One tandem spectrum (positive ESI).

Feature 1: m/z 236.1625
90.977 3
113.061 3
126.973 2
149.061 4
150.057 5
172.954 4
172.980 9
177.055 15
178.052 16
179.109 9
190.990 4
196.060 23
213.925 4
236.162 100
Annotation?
Ion formula C12H23NNaO2+; adduct and structure open. This ion alone may not settle the call. tR 3.7 min.

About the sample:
Species: Zea mays
Instrument: Q-Exactive
Study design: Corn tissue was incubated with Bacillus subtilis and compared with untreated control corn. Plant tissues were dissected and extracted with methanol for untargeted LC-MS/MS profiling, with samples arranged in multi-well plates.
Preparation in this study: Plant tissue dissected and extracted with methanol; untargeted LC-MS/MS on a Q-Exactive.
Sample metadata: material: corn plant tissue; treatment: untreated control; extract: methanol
Title: Corn-Bacillus Interaction V
Tags: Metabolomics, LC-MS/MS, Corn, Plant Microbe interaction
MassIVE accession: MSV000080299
